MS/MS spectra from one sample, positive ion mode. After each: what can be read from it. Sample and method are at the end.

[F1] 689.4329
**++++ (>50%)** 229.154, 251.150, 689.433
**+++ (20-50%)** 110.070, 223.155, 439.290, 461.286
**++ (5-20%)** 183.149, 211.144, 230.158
Tentatively CC(C)CC(NC(=O)C1CCCN1C(=O)C(CC(C)C)NC(=O)C1CCCN1C(=O)C(CC(C)C)NC(=O)C(N)Cc1cnc[nH]1)C(=O)O or a related isomer (C34H56N8O7, [M+H]+). Estimated probability 0.51. Eluted at 5.6 min.
Candidates for C34H56N8O7 [M+H]+, with the chance of each: 0.31 CC(C)CC(NC(=O)C1CCCN1C(=O)C(CC(C)C)NC(=O)C1CCCN1C(=O)C(CC(C)C)NC(=O)C(N)Cc1cnc[nH]1)C(=O)O | 0.04 CC(C)CC(N)C(=O)NC(Cc1cnc[nH]1)C(=O)NC(CC(C)C)C(=O)N1CCCC1C(=O)NC(CC(C)C)C(=O)N1CCCC1C(=O)O | 0.65 other
Peak assignments: 689.433 C34H57N8O7+ (precursor) | 183.149 C10H19N2O+ | 110.070 C5H8N3+

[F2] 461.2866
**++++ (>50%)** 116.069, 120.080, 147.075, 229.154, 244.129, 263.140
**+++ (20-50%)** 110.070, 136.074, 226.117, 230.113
Fragments with one fitting formula: 120.080 C8H10N+, 116.069 C5H10NO2+. Possible markers: 120.080 (phenylalanine immonium). No formula scored well. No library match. Eluted at 5.6 min.

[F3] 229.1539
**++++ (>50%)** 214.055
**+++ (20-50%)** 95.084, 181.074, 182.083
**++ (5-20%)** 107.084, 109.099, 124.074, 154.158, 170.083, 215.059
Best ion formula, uncertain: C11H21N2O3+. This scan alone may not settle the call. Some main peaks are unassigned, so the spectrum may be mixed. Eluted at 5.6 min.

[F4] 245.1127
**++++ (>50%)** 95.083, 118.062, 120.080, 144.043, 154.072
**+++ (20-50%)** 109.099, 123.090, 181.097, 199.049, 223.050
Losses from the precursor: CH2O2 + H2O to 181.097. Fragments with one fitting formula: 120.080 C8H10N+. Possible markers: 120.080 (phenylalanine immonium). No formula scored well. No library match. Eluted at 5.7 min.

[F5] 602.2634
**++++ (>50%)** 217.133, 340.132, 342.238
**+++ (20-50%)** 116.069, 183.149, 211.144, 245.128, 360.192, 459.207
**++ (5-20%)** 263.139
C29H40N5O7S+; most likely C29H39N5O7S as [M+H]+. No structure assigned. Likely class: Polypeptides. This scan alone may not settle the call. Estimated probability 0.93. Eluted at 5.8 min.
Candidates for C29H39N5O7S [M+H]+, with the chance of each: 0.19 CSCCC(NC(=O)C1CCC(=O)N1)C(=O)N1CCCC1C(=O)NC(Cc1ccccc1)C(=O)N1CCCC1C(=O)O (in silico) | 0.81 other
Peak assignments: 211.144 C11H19N2O2+ | 183.149 C10H19N2O+ | 116.069 C5H10NO2+

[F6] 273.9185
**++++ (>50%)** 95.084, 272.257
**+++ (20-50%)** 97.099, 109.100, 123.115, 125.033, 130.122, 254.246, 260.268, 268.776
No formula scored well. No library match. Eluted at 6.5 min.

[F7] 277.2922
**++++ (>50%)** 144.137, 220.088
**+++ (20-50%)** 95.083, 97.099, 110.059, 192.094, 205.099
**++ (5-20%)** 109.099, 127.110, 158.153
No formula scored well. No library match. Eluted at 6.6 min.

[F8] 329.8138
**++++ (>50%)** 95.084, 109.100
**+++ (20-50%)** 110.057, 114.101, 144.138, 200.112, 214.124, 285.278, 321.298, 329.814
No formula scored well. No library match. Eluted at 7.0 min.

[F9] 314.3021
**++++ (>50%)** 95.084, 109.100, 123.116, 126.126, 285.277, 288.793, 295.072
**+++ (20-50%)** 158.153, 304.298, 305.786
Best ion formula, uncertain: C19H40NO2+. Some main peaks are unassigned, so the spectrum may be mixed. Eluted at 7.1 min.

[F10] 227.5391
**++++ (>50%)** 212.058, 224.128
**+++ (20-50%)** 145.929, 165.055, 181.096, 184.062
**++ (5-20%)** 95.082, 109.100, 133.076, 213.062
No formula scored well. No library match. Eluted at 7.1 min.

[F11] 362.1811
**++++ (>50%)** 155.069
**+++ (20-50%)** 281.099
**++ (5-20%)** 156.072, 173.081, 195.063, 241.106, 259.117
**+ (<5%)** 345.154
[M+NH4]+ of C16H24O8; best candidate, uncertain: CC1CC(=O)OC(C)CC(=O)OC(C)CC(=O)OC(C)CC(=O)O1. Another ion of the same compound would help confirm this. Estimated probability 0.58. Eluted at 7.3 min.
Peak assignments: 281.099 C14H17O6+ (C2H11NO2 lost) | 259.117 C12H19O6+ | 241.106 C12H17O5+ | 195.063 C10H11O4+ | 155.069 C8H11O3+

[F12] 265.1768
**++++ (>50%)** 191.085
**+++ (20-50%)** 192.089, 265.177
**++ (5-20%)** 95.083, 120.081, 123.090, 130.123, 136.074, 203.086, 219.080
No formula scored well. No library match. Eluted at 7.3 min.

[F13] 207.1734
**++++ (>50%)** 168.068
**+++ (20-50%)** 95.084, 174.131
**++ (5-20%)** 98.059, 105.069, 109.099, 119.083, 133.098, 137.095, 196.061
Best ion formula, uncertain: C14H23O+. Some main peaks are unassigned, so the spectrum may be mixed. Eluted at 7.3 min.

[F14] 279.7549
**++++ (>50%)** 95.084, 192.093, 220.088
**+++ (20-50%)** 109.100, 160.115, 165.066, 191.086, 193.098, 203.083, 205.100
No formula scored well. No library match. Eluted at 7.3 min.

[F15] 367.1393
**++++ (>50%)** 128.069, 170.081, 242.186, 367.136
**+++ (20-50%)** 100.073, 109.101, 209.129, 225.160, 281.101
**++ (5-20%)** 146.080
Fragments with one fitting formula: 109.101 C8H13+. No formula scored well. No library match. Eluted at 7.4 min.

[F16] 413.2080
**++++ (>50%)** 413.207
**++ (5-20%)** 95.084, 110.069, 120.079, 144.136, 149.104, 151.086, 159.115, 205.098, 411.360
No formula scored well. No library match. Eluted at 7.4 min.

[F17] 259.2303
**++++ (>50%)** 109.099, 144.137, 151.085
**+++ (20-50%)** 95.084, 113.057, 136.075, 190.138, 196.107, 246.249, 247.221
No formula scored well. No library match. Eluted at 7.6 min.

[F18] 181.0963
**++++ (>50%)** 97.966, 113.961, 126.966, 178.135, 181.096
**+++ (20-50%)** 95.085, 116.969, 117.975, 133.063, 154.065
Best ion formula, uncertain: C9H13N2O2+. The call may need more than this one scan. Some main peaks are unassigned, so the spectrum may be mixed. Eluted at 7.6 min.

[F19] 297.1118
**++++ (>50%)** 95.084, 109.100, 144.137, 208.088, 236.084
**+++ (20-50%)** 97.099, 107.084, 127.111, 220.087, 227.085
Best ion formula, uncertain: C18H17O4+. This scan alone may not settle the call. Eluted at 7.9 min.

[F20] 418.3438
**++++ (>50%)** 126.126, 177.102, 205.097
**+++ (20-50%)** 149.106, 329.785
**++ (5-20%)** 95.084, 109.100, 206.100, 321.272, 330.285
Fragments with one fitting formula: 126.126 C8H16N+. No formula scored well. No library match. Eluted at 8.0 min.

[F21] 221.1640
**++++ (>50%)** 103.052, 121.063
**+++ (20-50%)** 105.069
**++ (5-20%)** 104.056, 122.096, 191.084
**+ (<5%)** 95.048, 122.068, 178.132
Best ion formula, uncertain: C13H21N2O+. Estimated probability 0.73. Eluted at 8.1 min.
Peak assignments: 122.096 C8H12N+ (C5H9NO lost) | 121.063 C8H9O+ | 105.069 C8H9+ | 103.052 C8H7+

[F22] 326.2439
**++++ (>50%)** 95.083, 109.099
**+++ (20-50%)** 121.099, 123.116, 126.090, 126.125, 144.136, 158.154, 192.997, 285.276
Fragments with one fitting formula: 126.125 C8H16N+, 123.116 C9H15+. Formula candidates: C22H32NO+ (score 0.24, explains 68%); C15H37NO4P+ (score 0.22, explains 76%); C17H32N3O3+ (score 0.12, explains 79%). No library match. Eluted at 8.2 min.

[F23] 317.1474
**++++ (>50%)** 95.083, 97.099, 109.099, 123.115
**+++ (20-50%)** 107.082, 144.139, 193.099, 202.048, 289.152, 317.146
Losses from the precursor: CO to 289.152. Fragments with one fitting formula: 144.139 C8H18NO+, 97.099 C7H13+. No formula scored well. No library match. Eluted at 8.2 min.

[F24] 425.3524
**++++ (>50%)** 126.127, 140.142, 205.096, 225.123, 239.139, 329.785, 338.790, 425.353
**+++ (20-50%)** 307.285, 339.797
Fragments with one fitting formula: 140.142 C9H18N+, 126.127 C8H16N+. No formula scored well. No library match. Eluted at 8.2 min.

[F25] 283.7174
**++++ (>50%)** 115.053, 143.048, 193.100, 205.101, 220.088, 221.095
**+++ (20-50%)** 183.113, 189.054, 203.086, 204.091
No formula scored well. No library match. Eluted at 8.4 min.

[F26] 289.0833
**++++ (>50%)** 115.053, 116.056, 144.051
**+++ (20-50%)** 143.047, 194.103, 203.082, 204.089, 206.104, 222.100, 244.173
Losses from the precursor: C3H2O3 to 203.082. Formula candidates: C11H17N2O5S+ (score 0.10, explains 86%). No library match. Eluted at 8.4 min.

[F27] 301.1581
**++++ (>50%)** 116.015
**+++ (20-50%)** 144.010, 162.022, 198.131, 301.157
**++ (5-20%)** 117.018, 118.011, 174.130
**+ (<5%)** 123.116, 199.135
Formula candidates: C14H25N2O3S+ (score 0.31, explains 88%). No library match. Eluted at 8.5 min.

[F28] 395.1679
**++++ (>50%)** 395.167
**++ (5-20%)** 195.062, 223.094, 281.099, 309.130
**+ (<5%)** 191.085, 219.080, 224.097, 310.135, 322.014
C18H28NaO8+; most likely C18H28O8 as [M+Na]+. No structure assigned. Estimated probability 0.82. Eluted at 8.7 min.
Candidates for C18H28O8 [M+Na]+, with the chance of each: 0.15 CC1CCCC(=O)OC(C)CC(=O)OC(C)CC(=O)OC(C)CC(=O)O1 (in silico) | 0.85 other
Peak assignments: 395.167 C18H28NaO8+ (precursor) | 219.080 C7H16NaO6+ | 191.085 C15H11+

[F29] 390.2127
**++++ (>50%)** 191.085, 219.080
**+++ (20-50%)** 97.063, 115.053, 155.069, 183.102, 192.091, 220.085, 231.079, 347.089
Best ion formula, uncertain: C18H32NO8+. Another ion of the same compound would help confirm this. Estimated probability 0.71. Eluted at 8.8 min.
Peak assignments: 191.085 C15H11+ | 155.069 C8H11O3+ | 115.053 C9H7+ | 97.063 C6H9O+

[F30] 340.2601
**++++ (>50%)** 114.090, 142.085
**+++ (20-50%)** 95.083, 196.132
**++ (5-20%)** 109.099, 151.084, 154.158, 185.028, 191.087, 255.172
Fragments with one fitting formula: 154.158 C10H20N+. No formula scored well. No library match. Eluted at 9.0 min.

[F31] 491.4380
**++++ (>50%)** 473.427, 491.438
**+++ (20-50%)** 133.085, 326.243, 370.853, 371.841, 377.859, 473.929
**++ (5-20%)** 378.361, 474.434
Losses from the precursor: H2O to 473.427. No formula scored well. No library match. Eluted at 9.0 min.

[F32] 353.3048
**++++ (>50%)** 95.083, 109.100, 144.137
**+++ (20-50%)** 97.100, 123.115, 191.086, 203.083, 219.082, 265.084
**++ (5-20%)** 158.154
Fragments with one fitting formula: 97.100 C7H13+. No formula scored well. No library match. Eluted at 9.2 min.

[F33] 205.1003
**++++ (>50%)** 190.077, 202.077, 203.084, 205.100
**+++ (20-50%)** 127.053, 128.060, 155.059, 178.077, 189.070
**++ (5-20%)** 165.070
Best ion formula, uncertain: C16H13+. Eluted at 9.3 min.

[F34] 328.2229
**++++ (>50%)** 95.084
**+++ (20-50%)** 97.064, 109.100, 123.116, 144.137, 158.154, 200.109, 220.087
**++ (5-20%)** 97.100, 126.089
Best ion formula, uncertain: C16H30N3O4+. The call may need more than this one scan. Estimated probability 0.54. Eluted at 9.4 min.
Peak assignments: 158.154 C9H20NO+ | 144.137 C8H18NO+ | 126.089 C7H12NO+ | 123.116 C9H15+ | 109.100 C8H13+ | 97.100 C7H13+ | 97.064 C6H9O+ | 95.084 C7H11+

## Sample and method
Organism: Xenorhabdus
Instrument: impact
Preparation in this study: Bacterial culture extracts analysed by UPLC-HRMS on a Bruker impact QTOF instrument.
Study design: UPLC-HRMS screen of 30 entomopathogenic bacterial strains of the genera Xenorhabdus and Photorhabdus. Culture extracts of each strain were measured alongside blanks and medium controls to compare their metabolite profiles.
Title: Xenorhabdus Photorhabdus GoetheUni
Repository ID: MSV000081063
